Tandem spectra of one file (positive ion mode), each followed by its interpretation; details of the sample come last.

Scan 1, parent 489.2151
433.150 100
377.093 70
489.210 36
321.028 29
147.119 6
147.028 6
Best ion formula, uncertain: C23H39O7P2+. This ion alone may not settle the call. RT 122 s.

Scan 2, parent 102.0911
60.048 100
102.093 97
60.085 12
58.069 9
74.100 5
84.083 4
Best ion formula, uncertain: C5H12NO+. RT 127 s.

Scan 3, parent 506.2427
489.217 100 C23H39O7P2+ (loss of NH3)
377.094 98 C15H23O7P2+
433.158 93
321.031 37 C11H15O7P2+
506.248 31 precursor
147.018 12
335.172 6
175.020 6
223.056 4
129.009 4
Likely formula C23H38O7P2 ([M+NH4]+, ion C23H42NO7P2+). RT 128 s.
Structure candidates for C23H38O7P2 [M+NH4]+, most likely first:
- CC(C)(C)c1cc(C(C)(C)C)c(OP2OCC3(CO2)COP(=O)(O)OC3)c(C(C)(C)C)c1 (in silico) 0.18
- something else 0.82

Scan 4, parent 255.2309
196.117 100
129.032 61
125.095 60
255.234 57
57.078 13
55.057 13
Best ion formula, uncertain: C16H31O2+. A better scan would help confirm this. RT 128 s.

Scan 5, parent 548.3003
531.274 100 C33H39O6+ (loss of NH3)
119.086 35 C9H11+
548.298 29 precursor
263.128 11 C15H19O4+
397.201 10 C24H29O5+
133.065 7 C9H9O+
411.181 5 C24H27O6+
Likely formula C33H38O6 ([M+NH4]+, ion C33H42NO6+). RT 121 s.

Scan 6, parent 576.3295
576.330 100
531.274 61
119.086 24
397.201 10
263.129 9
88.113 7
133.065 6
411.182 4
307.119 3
Neutral losses: C2H7N to 531.274. Low-mass fragments fit 119.086 C9H11+. Candidate ion formulas, none certain: C35H46NO6+ 0.10. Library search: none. RT 121 s.

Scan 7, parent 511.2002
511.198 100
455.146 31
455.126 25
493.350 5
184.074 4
Best ion formula, uncertain: C23H38NaO7P2+. This ion alone may not settle the call. RT 128 s.

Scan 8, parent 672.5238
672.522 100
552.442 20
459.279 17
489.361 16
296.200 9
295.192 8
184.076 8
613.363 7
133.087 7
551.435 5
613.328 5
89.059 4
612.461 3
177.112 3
Low-mass fragments fit 133.087 C6H13O3+, 89.059 C4H9O2+. Formula: undetermined. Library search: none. RT 128 s.

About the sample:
This injection: run type: pooled QC; method: positive ion mode
Title: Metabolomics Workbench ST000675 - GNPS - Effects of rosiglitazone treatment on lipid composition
Tags: Metabolomics Workbench, ST000675, MS analysis
